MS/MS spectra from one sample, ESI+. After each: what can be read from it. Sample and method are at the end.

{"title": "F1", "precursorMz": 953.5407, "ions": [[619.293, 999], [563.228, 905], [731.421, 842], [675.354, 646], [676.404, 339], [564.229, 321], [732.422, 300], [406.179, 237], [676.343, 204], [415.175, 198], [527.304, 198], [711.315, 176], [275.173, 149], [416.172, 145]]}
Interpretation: Best ion formula, uncertain: C56H74N4NaO8+. This ion alone may not settle the call. tR 10.8 min.
Peaks:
  275.173 C14H24N2NaO2+
  416.172 C26H23N3NaO+
  711.315 C41H44N4NaO6+

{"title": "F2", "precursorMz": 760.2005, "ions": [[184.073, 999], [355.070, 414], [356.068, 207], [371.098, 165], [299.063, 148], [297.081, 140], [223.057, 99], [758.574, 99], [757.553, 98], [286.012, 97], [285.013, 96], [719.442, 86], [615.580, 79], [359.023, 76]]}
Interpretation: Likely siloxane background ion. This scan alone may not settle the call. tR 10.8 min.

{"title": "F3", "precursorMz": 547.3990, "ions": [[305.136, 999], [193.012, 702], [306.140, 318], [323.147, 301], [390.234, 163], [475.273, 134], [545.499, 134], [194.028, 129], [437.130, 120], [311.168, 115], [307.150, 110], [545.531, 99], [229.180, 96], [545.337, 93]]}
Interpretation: Ion C33H55O6+, likely [M+H]+ of C33H54O6; structure open. tR 10.8 min.

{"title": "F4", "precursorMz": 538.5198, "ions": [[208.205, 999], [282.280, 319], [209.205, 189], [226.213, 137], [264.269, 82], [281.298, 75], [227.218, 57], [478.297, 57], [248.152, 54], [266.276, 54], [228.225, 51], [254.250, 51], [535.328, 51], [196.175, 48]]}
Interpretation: A weak lead: Cer 34:1;O2, C34H67NO3, [M+H]+. tR 10.9 min.
Peaks:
  208.205 C14H26N+
  264.269 C18H34N+

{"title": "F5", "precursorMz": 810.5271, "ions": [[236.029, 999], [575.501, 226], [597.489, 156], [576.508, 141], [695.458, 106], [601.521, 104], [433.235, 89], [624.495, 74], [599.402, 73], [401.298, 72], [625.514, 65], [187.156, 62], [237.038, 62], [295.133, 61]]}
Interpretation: A weak lead: PS 38:5, C44H76NO10P, [M+H]+. tR 10.9 min.
Peaks:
  237.038 C4H14O9P+
  295.133 C19H19O3+
  433.235 C21H38O7P+
  575.501 C37H67O4+
  624.495 C33H71NO7P+

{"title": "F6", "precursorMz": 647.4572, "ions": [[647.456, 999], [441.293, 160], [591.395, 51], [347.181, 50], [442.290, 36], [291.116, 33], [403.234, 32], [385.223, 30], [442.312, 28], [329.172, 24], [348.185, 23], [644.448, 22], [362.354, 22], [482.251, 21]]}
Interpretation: [M+H]+ of C42H63O3P; best candidate, uncertain: Irgafos 168, CC(C)(C)c1ccc(OP(Oc2ccc(C(C)(C)C)cc2C(C)(C)C)Oc2ccc(C(C)(C)C)cc2C(C)(C)C)c(C(C)(C)C)c1. tR 10.9 min.

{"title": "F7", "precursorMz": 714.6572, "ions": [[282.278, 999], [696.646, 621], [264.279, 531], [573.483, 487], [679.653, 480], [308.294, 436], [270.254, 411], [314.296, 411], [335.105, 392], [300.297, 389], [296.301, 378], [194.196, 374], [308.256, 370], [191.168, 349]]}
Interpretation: The ion is C43H88NO6+. This scan alone may not settle the call. tR 10.9 min.

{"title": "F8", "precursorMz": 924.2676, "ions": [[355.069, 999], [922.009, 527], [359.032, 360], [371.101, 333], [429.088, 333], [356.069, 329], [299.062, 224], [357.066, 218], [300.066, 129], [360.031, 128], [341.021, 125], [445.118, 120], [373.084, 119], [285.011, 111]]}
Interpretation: Likely siloxane background ion. tR 10.9 min.

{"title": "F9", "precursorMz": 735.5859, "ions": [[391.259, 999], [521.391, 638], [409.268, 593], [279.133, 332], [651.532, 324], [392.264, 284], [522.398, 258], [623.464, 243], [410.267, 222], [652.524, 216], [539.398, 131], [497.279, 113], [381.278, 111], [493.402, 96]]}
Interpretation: Best ion formula, uncertain: C43H79N2O7+. tR 11.0 min.
Peaks:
  279.133 C14H19N2O4+
  381.278 C26H37O2+
  391.259 C22H35N2O4+
  409.268 C22H37N2O5+
  410.267 C23H38O6+•
  493.402 C29H53N2O4+
  623.464 C35H63N2O7+
  652.524 C39H72O7+•

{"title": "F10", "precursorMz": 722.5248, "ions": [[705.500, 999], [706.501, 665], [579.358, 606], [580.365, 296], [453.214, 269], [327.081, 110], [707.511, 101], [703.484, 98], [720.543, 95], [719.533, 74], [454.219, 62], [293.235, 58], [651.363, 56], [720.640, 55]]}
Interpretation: Best ion formula, uncertain: C45H73NO4P+. This ion alone may not settle the call. tR 11.0 min.
Peaks:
  579.358 C36H52O4P+
  580.365 C36H53O4P+•
  705.500 C45H70O4P+

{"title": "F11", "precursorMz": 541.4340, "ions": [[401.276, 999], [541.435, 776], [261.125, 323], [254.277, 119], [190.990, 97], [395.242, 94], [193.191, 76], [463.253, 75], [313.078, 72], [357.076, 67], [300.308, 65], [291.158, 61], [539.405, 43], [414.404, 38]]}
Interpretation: Best ion formula, uncertain: C30H63NaO4P+. This scan alone may not settle the call. tR 11.1 min.

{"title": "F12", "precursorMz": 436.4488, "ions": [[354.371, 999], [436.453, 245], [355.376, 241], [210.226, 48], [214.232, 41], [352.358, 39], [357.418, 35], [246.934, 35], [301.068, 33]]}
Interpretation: The ion is C29H58NO+. This scan alone may not settle the call. tR 11.2 min.

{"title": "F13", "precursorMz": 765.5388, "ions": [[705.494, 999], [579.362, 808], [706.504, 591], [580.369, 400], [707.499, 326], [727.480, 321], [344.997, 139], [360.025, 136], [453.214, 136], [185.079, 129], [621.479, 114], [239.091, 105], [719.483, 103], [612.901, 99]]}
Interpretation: A weak lead: PS 33:1, C39H74NO10P, [M+NH4]+. tR 11.2 min.

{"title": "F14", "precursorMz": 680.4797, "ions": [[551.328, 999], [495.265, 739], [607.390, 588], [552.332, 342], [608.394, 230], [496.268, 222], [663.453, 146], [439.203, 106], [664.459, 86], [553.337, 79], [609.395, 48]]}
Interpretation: [M+NH4]+ of C42H63O4P, probably Tris(2,4-di-tert-butylphenyl)phosphate, CC(C)(C)c1ccc(OP(=O)(Oc2ccc(C(C)(C)C)cc2C(C)(C)C)Oc2ccc(C(C)(C)C)cc2C(C)(C)C)c(C(C)(C)C)c1. Likely class: Organic phosphoric acids and derivatives. tR 11.3 min.
Chance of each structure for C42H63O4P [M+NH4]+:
  Tris(2,4-di-tert-butylphenyl)phosphate, CC(C)(C)c1ccc(OP(=O)(Oc2ccc(C(C)(C)C)cc2C(C)(C)C)Oc2ccc(C(C)(C)C)cc2C(C)(C)C)c(C(C)(C)C)c1 0.80
  other 0.20
Peaks:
  439.203 C26H32O4P+
  495.265 C30H40O4P+
  551.328 C34H48O4P+
  607.390 C38H56O4P+
  663.453 C42H64O4P+

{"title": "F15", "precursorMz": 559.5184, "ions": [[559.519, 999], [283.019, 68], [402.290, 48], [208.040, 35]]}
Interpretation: The ion is C34H68N2NaO2+. This ion alone may not settle the call. tR 11.4 min.

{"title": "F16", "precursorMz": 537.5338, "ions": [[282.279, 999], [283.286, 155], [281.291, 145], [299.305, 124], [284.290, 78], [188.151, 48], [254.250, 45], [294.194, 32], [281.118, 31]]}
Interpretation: [M+H]+ of C34H68N2O2; a weak lead is N-[2-(hexadecanoylamino)ethyl]hexadecanamide, CCCCCCCCCCCCCCCC(=O)NCCNC(=O)CCCCCCCCCCCCCCC or something close to it. Likely class: Fatty Acyls. tR 11.4 min.
Chance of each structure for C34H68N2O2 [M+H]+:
  N-[2-(hexadecanoylamino)ethyl]hexadecanamide, CCCCCCCCCCCCCCCC(=O)NCCNC(=O)CCCCCCCCCCCCCCC 0.67
  other 0.33
Peaks:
  282.279 C18H36NO+
  299.305 C18H39N2O+

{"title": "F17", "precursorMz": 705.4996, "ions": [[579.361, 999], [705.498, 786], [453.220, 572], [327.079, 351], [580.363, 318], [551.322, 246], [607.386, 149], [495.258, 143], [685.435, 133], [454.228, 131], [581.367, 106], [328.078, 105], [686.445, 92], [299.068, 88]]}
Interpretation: Best ion formula, uncertain: C45H70O4P+. tR 11.4 min.
Chance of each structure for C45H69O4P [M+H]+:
  tris(2-nonylphenyl) phosphate, CCCCCCCCCc1ccccc1OP(=O)(Oc1ccccc1CCCCCCCCC)Oc1ccccc1CCCCCCCCC 0.18
  tris(4-nonylphenyl) phosphate, CCCCCCCCCc1ccc(OP(=O)(Oc2ccc(CCCCCCCCC)cc2)Oc2ccc(CCCCCCCCC)cc2)cc1 0.03
  other 0.79
Peaks:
  453.220 C27H34O4P+
  454.228 C27H35O4P+•
  579.361 C36H52O4P+
  705.498 C45H70O4P+ (precursor)

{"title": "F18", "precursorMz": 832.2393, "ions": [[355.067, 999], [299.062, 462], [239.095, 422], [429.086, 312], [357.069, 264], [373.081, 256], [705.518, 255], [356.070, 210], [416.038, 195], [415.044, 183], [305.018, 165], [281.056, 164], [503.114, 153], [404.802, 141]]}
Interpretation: Likely siloxane background ion. This scan alone may not settle the call. tR 11.4 min.

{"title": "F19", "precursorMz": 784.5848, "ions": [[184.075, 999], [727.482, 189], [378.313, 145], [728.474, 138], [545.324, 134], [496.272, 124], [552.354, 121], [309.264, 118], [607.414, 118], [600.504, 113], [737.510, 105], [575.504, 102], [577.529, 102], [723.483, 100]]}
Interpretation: Ion C44H83NO8P+, likely [M+H]+ of C44H82NO8P; structure open. Likely class: Glycerophospholipids. tR 11.5 min.
Peaks:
  184.075 C12H10NO+
  378.313 C20H45NO3P+
  545.324 C28H50O8P+
  575.504 C37H67O4+
  577.529 C34H74O4P+

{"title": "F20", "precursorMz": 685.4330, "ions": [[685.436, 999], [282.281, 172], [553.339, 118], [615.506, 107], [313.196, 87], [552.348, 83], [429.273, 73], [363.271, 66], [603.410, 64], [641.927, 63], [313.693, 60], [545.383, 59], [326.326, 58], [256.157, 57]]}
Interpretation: Best ion formula, uncertain: C42H63NaO4P+. This scan alone may not settle the call. tR 11.5 min.

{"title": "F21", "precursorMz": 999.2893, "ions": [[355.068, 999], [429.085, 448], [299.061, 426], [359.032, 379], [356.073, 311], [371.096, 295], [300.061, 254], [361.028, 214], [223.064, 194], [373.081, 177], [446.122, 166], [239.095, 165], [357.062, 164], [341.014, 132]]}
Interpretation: Likely siloxane background ion. tR 11.5 min.

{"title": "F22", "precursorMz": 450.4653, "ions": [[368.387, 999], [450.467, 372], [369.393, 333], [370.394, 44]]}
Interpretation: Best ion formula, uncertain: C30H60NO+. This scan alone may not settle the call. tR 11.5 min.
Peaks:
  368.387 C24H50NO+
  450.467 C30H60NO+ (precursor)

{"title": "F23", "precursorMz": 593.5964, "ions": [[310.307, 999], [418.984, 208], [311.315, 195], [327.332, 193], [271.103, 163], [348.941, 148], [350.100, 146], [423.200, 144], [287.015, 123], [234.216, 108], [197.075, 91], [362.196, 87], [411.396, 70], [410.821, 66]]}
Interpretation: Best ion formula, uncertain: C38H77N2O2+. Much of the strong signal is not assigned to this ion. tR 11.6 min.

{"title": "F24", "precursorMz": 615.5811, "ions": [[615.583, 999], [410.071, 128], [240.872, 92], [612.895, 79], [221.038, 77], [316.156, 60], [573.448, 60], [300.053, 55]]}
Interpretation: Best ion formula, uncertain: C38H76N2NaO2+. This ion alone may not settle the call. tR 11.6 min.

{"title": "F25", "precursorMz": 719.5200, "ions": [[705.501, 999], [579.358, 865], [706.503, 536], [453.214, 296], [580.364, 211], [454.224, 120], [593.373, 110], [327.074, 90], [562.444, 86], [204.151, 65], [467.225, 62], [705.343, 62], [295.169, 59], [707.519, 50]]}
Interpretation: Best ion formula, uncertain: C39H76O9P+. This scan alone may not settle the call. Much of the strong signal is not assigned to this ion. tR 11.6 min.

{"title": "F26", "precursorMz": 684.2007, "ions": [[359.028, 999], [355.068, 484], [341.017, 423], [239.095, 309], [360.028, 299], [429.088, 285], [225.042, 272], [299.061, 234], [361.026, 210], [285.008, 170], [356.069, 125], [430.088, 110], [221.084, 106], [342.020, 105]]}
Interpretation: Likely siloxane background ion. tR 11.8 min.

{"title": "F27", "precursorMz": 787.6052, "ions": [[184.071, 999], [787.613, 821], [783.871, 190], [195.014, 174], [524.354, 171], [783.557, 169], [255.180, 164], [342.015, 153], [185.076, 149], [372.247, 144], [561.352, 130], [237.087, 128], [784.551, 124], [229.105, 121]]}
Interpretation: Best ion formula, uncertain: C44H85NO8P+. What was isolated is the M+1 isotope of that ion. tR 11.9 min.

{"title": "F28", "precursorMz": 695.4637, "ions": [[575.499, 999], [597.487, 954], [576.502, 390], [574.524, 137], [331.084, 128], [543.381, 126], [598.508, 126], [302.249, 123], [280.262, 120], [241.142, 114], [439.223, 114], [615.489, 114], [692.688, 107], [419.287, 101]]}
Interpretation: Likely the lipid PA 34:2 (C37H69O8P, [M+Na]+). This scan alone may not settle the call. tR 12.1 min.
Peaks:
  241.142 C11H22NaO4+
  439.223 C21H37NaO6P+
  575.499 C35H68NaO4+
  597.487 C37H66NaO4+

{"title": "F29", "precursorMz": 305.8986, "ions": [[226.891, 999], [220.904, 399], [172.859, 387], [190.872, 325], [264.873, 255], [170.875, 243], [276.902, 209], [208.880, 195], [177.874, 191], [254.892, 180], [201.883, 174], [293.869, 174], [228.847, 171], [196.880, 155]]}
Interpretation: Likely inorganic or metal-containing ion. tR 12.3 min.

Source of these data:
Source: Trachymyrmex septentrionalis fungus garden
Mass spectrometer: maXis
Material: fungus garden
Extract: dichloromethane/methanol
Method: C18 reversed phase, ESI, maXis Q-TOF
Study: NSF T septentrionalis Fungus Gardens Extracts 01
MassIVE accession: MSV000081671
